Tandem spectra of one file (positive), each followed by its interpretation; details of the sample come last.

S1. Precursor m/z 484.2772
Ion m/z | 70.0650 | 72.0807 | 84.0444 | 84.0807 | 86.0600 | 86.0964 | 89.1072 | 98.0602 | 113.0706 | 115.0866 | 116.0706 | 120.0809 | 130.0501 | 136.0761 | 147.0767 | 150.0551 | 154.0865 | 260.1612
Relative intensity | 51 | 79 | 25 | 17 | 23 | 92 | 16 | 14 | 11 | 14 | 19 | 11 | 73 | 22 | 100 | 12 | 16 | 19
Formula candidates: C22H38N5O7+ (score 0.21, explains 100%). Low-mass fragments fit 154.0865 C8H12NO2+, 147.0767 C5H11N2O3+, 136.0761 C8H10NO+, 130.0501 C5H8NO3+, 120.0809 C8H10N+, 116.0706 C5H10NO2+, 115.0866 C5H11N2O+, 113.0706 C5H9N2O+, 98.0602 C5H8NO+, 89.1072 C4H13N2+, 86.0964 C5H12N+, 86.0600 C4H8NO+, 84.0807 C5H10N+, 84.0444 C4H6NO+, 72.0807 C4H10N+, 70.0650 C4H8N+. Often a marker: 136.0761 (tyrosine immonium), 86.0964 (leucine or isoleucine immonium), 84.0807 (lysine or pipecolate immonium); isomers are possible. Observed at 251 s.

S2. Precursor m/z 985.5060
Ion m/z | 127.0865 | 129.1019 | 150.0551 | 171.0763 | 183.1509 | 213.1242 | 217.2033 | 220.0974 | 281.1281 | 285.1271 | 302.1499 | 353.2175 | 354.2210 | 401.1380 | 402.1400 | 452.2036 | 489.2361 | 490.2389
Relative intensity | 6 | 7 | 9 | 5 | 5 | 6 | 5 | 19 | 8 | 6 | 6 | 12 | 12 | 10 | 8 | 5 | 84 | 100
Low-mass fragments fit 171.0763 C7H11N2O3+, 129.1019 C6H13N2O+, 127.0865 C6H11N2O+. Observed at 254 s.

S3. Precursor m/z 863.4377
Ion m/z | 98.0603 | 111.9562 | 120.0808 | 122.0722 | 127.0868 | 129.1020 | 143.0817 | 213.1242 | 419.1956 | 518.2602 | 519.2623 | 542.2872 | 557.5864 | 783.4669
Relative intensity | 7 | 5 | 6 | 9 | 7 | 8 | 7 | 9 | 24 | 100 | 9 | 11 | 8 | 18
Low-mass fragments fit 143.0817 C6H11N2O2+, 129.1020 C6H13N2O+, 127.0868 C6H11N2O+, 120.0808 C8H10N+, 98.0603 C5H8NO+. Observed at 255 s.

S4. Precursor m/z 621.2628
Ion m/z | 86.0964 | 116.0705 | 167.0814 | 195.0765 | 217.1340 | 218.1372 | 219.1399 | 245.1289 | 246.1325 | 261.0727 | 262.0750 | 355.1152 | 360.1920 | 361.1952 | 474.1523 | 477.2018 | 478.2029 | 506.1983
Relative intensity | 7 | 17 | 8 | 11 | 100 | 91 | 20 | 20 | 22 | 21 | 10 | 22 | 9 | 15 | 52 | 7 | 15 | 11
Low-mass fragments fit 167.0814 C8H11N2O2+, 116.0705 C5H10NO2+, 86.0964 C5H12N+. Observed at 258 s.

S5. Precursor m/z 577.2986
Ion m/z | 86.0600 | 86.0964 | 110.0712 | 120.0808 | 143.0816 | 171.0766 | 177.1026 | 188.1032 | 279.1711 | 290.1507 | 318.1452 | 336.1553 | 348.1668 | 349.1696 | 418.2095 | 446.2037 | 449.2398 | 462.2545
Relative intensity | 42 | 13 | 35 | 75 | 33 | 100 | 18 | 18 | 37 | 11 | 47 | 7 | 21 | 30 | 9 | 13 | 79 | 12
annotation | C4H8NO+ | C5H12N+ | C5H8N3+ | C8H10N+ | C6H11N2O2+ | C7H11N2O3+ | C10H13N2O+ | C7H14N3O3+ | C15H23N2O3+ | C15H20N3O3+ | C16H20N3O4+ | C16H22N3O5+ | C16H22N5O4+ | - | C20H28N5O5+ | C21H28N5O6+ | C22H33N4O6+ | C19H36N5O8+
Ion C27H41N6O8+, likely [M+H]+ of C27H40N6O8; structure open. Class: Carboxylic acids and derivatives. Estimated probability 0.90. Observed at 258 s.

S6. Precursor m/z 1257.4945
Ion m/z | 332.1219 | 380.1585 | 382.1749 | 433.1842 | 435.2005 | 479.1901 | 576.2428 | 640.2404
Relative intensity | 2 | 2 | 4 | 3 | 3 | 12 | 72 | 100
The ion is C58H78N10NaO16S2+. Another ion of the same compound would help confirm this. Much of the strong signal is not assigned to this ion. Observed at 260 s.

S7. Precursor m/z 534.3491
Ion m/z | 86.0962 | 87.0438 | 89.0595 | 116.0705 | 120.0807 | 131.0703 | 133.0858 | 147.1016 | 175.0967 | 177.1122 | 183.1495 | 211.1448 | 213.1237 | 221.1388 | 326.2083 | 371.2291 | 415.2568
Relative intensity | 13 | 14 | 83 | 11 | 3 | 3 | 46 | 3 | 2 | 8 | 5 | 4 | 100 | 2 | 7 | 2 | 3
annotation | - | C4H7O2+ | C4H9O2+ | - | - | - | - | - | - | C8H17O4+ | - | - | - | - | - | - | -
Ion formula probably C23H52NO12+. Estimated probability 0.66. Observed at 260 s.
Possible structures for C23H48O12 [M+NH4]+ (probability): 0.36 COCCOCCOCCOCCOCCOCCOCCOCCOCCOCCOCCO; 0.64 not listed

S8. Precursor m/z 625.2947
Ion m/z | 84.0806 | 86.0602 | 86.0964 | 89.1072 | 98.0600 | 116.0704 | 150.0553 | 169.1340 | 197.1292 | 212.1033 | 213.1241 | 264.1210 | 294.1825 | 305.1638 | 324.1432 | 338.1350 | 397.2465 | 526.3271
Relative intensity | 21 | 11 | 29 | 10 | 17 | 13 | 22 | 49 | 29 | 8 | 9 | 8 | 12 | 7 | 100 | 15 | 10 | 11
annotation | C5H10N+ | C4H8NO+ | C5H12N+ | C4H13N2+ | C5H8NO+ | C5H10NO2+ | C8H8NO2+ | C9H17N2O+ | - | C9H14N3O3+ | - | C12H19NNaO4+ | C18H25NNaO+ | - | - | C15H20N3O6+ | C22H34N2NaO3+ | -
Ion formula probably C29H42N6NaO8+. Another ion of the same compound would help confirm this. Estimated probability 0.57. Observed at 264 s.

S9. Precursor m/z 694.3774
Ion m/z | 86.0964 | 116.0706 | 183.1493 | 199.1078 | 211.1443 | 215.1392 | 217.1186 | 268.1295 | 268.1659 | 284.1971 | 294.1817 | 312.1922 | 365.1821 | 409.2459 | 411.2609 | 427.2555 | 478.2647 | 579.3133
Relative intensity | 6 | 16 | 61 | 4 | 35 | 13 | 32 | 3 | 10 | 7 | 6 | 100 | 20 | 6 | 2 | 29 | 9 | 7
Low-mass fragments fit 116.0706 C5H10NO2+, 86.0964 C5H12N+. Observed at 265 s.

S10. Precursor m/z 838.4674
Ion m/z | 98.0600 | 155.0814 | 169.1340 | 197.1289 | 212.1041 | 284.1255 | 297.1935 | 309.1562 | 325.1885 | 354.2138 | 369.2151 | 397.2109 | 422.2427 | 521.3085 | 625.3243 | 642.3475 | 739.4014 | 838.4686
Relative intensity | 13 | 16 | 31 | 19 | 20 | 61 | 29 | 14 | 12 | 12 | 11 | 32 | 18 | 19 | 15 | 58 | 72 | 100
Low-mass fragments fit 169.1340 C9H17N2O+, 155.0814 C7H11N2O2+, 98.0600 C5H8NO+. Observed at 266 s.

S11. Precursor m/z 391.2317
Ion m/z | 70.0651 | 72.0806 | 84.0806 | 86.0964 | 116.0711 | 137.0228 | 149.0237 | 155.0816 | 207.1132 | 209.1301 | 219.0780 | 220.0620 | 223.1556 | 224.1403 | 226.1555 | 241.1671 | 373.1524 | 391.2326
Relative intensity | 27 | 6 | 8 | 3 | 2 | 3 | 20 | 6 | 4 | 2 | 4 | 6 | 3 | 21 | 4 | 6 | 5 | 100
Low-mass fragments fit 155.0816 C7H11N2O2+, 116.0711 C5H10NO2+, 86.0964 C5H12N+, 84.0806 C5H10N+, 72.0806 C4H10N+, 70.0651 C4H8N+. Often a marker: 84.0806 (lysine or pipecolate immonium), 70.0651 (proline immonium); isomers are possible. Observed at 268 s.

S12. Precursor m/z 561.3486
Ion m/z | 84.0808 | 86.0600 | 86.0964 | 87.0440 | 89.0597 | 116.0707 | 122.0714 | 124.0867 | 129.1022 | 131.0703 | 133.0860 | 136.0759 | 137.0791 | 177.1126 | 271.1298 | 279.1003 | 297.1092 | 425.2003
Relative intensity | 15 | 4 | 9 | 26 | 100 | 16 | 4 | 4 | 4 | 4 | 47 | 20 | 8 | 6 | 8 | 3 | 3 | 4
Low-mass fragments fit 136.0759 C8H10NO+, 116.0707 C5H10NO2+, 89.0597 C4H9O2+, 87.0440 C4H7O2+, 86.0964 C5H12N+, 84.0808 C5H10N+. Often a marker: 136.0759 (tyrosine immonium), 89.0597 (polyethylene glycol unit); isomers are possible. Observed at 269 s.

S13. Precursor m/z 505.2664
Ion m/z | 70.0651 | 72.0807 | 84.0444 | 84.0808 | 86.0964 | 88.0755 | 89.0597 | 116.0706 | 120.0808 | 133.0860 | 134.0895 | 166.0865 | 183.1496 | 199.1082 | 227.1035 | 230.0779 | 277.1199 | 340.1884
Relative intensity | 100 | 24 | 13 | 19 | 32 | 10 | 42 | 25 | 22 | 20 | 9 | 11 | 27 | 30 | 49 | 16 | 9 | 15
annotation | C4H8N+ | C4H10N+ | C4H6NO+ | C5H10N+ | C5H12N+ | C4H10NO+ | - | C5H10NO2+ | C8H10N+ | - | - | C9H12NO2+ | C10H19N2O+ | C9H15N2O3+ | C10H15N2O4+ | C8H12N3O5+ | - | -
Ion formula probably C25H37N4O7+. Estimated probability 0.57. Observed at 269 s.

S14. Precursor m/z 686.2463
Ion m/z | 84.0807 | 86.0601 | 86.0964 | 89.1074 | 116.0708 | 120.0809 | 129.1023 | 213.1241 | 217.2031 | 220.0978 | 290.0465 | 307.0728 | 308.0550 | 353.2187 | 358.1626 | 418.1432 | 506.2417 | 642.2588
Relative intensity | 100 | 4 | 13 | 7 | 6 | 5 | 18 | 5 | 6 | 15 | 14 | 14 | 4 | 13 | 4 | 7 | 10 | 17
Low-mass fragments fit 129.1023 C6H13N2O+, 116.0708 C5H10NO2+, 89.1074 C4H13N2+, 86.0964 C5H12N+, 84.0807 C5H10N+. Often a marker: 84.0807 (lysine or pipecolate immonium); isomers are possible. Observed at 269 s.

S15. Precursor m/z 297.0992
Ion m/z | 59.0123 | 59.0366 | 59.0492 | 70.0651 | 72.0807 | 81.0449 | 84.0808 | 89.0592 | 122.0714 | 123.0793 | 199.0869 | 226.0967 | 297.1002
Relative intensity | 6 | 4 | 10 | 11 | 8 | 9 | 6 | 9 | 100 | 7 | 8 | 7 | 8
Formula candidates: C15H13N4O3+ (score 0.87, explains 93%). If right, neutral C15H12N4O3, [M+H]+. If C15H13N4O3+: peaks explained: 226.0967 C13H12N3O+, 199.0869 C12H11N2O+, 122.0714 C6H8N3+, 81.0449 C4H5N2+, 59.0492 C3H7O+, 59.0123 C2H3O2+. Observed at 270 s.

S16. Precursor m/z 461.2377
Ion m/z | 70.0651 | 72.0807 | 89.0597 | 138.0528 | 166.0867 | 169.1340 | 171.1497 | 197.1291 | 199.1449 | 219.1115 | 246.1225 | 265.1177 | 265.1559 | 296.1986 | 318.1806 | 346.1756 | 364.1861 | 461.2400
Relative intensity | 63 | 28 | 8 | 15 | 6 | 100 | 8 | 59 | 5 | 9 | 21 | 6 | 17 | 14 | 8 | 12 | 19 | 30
annotation | C4H8N+ | C4H10N+ | - | C5H9NNaO2+ | C9H12NO2+ | C9H17N2O+ | C9H19N2O+ | C10H17N2O2+ | - | C10H16N2NaO2+ | C13H19NaO3+• | C13H17N2O4+ | C17H22NaO+ | C18H27NNaO+ | C17H24N3O3+ | C18H24N3O4+ | C18H26N3O5+ | C21H34N4NaO6+ (precursor)
Ion C21H34N4NaO6+, likely [M+Na]+ of C21H34N4O6; structure open. Another ion of the same compound would help confirm this. Estimated probability 0.85. Observed at 272 s.

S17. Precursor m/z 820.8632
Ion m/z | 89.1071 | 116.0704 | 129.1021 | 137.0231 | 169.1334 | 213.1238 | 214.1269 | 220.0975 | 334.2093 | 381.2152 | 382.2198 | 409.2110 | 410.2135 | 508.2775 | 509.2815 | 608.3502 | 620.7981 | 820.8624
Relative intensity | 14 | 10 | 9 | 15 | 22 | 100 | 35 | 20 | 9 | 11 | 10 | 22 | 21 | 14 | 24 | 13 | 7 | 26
Low-mass fragments fit 169.1334 C9H17N2O+, 129.1021 C6H13N2O+, 116.0704 C5H10NO2+, 89.1071 C4H13N2+. Observed at 274 s.

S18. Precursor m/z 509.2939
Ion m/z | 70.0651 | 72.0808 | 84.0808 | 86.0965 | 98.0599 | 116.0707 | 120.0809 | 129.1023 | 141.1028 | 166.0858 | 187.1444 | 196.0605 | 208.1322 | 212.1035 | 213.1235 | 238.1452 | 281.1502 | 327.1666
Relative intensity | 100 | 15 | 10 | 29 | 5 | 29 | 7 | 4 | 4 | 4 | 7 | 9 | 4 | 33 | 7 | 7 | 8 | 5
annotation | C4H8N+ | C4H10N+ | C5H10N+ | C5H12N+ | C5H8NO+ | C5H10NO2+ | C8H10N+ | C6H13N2O+ | C7H13N2O+ | - | C9H19N2O2+ | C9H10NO4+ | - | C9H14N3O3+ | C10H17N2O3+ | - | C14H21N2O4+ | C14H23N4O5+
Ion formula probably C23H42N4NaO7+. Another ion of the same compound would help confirm this. Estimated probability 0.62. Observed at 276 s.

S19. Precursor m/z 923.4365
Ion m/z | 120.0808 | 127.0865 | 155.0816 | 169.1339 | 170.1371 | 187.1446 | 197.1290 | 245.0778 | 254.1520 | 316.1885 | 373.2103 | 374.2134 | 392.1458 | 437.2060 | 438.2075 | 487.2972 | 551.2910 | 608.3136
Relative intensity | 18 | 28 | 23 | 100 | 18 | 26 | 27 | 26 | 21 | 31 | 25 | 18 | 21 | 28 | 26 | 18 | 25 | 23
Low-mass fragments fit 169.1339 C9H17N2O+, 155.0816 C7H11N2O2+, 127.0865 C6H11N2O+, 120.0808 C8H10N+. Often a marker: 120.0808 (phenylalanine immonium); isomers are possible. Observed at 277 s.

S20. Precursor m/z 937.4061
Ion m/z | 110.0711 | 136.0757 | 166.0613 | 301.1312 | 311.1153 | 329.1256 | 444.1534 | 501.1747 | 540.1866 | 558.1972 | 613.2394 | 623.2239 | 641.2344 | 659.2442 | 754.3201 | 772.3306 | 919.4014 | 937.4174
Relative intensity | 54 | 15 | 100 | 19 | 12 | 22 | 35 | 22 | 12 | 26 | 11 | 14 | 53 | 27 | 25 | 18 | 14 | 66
annotation | C5H8N3+ | C8H10NO+ | C7H8N3O2+ | C17H19NO4+• | C18H17NO4+• | - | - | - | - | - | - | - | - | - | - | - | - | -
Ion formula probably C43H57N10O14+. Estimated probability 0.55. Observed at 280 s.

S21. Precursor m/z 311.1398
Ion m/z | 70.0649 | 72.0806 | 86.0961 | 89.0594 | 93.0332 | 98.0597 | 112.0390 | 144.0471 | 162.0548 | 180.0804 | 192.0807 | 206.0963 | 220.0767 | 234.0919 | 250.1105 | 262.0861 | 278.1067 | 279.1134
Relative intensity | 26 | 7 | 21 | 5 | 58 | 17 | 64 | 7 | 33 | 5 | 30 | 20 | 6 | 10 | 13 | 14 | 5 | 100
annotation | C4H8N+ | C4H10N+ | C5H12N+ | - | C6H5O+ | C5H8NO+ | C5H6NO2+ | - | C9H8NO2+ | C13H10N+ | C14H10N+ | C15H12N+ | C15H10NO+ | C16H12NO+ | C16H14N2O+• | C17H12NO2+ | - | C17H15N2O2+
Ion C18H19N2O3+, likely [M+H]+ of C18H18N2O3; structure open. Estimated probability 0.86. Observed at 284 s.
Possible structures for C18H18N2O3 [M+H]+ (probability): 0.19 COC(=O)C1=C2Nc3ccccc3C23CCN2CC(=O)C1CC23; 0.09 COC(=O)C1=C2Nc3ccccc3C23CCN2C(=O)CC(C1)C23; 0.07 COC12CC3CC(=O)C1N(C3)C(=O)Cc1c2[nH]c2ccccc12; 0.65 not listed

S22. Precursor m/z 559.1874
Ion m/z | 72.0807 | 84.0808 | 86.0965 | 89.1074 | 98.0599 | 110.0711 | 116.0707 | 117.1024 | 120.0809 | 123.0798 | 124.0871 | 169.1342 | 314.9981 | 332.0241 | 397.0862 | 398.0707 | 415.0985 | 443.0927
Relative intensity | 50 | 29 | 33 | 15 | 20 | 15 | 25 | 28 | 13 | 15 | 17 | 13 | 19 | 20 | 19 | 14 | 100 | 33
Low-mass fragments fit 169.1342 C9H17N2O+, 124.0871 C6H10N3+, 120.0809 C8H10N+, 117.1024 C5H13N2O+, 116.0707 C5H10NO2+, 110.0711 C5H8N3+, 98.0599 C5H8NO+, 89.1074 C4H13N2+, 86.0965 C5H12N+, 84.0808 C5H10N+, 72.0807 C4H10N+. Often a marker: 110.0711 (histidine immonium), 86.0965 (leucine or isoleucine immonium), 84.0808 (lysine or pipecolate immonium); isomers are possible. Observed at 286 s.

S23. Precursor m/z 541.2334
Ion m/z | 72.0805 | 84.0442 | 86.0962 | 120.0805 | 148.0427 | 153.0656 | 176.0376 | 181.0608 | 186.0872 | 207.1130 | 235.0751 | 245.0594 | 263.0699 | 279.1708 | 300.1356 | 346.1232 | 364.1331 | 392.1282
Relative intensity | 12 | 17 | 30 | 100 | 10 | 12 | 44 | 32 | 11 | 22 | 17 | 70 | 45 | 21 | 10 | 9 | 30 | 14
Formula candidates: C24H37N4O8S+ (score 0.12, explains 100%). Low-mass fragments fit 153.0656 C7H9N2O2+, 120.0805 C8H10N+, 86.0962 C5H12N+, 84.0442 C4H6NO+, 72.0805 C4H10N+. Often a marker: 120.0805 (phenylalanine immonium), 86.0962 (leucine or isoleucine immonium), 84.0442 (glutamate or glutamine fragment); isomers are possible. Observed at 288 s.

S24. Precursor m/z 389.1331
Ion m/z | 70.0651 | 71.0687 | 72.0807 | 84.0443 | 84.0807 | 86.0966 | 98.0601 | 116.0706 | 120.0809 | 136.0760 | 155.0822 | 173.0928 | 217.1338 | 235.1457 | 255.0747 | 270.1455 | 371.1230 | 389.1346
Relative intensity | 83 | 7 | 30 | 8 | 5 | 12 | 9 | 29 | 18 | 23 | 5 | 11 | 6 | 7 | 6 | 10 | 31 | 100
Neutral losses: H2O to 371.1230. Low-mass fragments fit 136.0760 C8H10NO+, 120.0809 C8H10N+, 116.0706 C5H10NO2+, 98.0601 C5H8NO+, 86.0966 C5H12N+, 84.0807 C5H10N+, 84.0443 C4H6NO+, 72.0807 C4H10N+, 70.0651 C4H8N+. Often a marker: 136.0760 (tyrosine immonium), 120.0809 (phenylalanine immonium), 70.0651 (proline immonium); isomers are possible. Observed at 289 s.

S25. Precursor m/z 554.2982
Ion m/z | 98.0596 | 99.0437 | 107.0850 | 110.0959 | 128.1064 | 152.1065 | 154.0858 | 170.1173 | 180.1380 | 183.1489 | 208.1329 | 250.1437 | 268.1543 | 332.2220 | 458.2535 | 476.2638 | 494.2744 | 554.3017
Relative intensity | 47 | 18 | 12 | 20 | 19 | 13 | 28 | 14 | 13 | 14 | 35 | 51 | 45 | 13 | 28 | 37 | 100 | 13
annotation | C5H8NO+ | C5H7O2+ | C8H11+ | C7H12N+ | C7H14NO+ | C9H14NO+ | C8H12NO2+ | C9H16NO2+ | C11H18NO+ | - | C12H18NO2+ | C14H20NO3+ | C14H22NO4+ | C20H30NO3+ | C26H36NO6+ | C26H38NO7+ | C26H40NO8+ | C28H44NO10+ (precursor)
Ion C28H44NO10+, likely [M+H]+ of C28H43NO10; structure open. Estimated probability 0.85. Observed at 291 s.

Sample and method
Organism or sample type: Burkholderia
MS platform: Orbitrap ID-X
Study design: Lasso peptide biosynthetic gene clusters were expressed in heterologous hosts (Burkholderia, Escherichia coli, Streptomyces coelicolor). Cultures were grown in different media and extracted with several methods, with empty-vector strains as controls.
Run details: method: Orbitrap ID-X LC-MS/MS; extract: XAD resin
Project: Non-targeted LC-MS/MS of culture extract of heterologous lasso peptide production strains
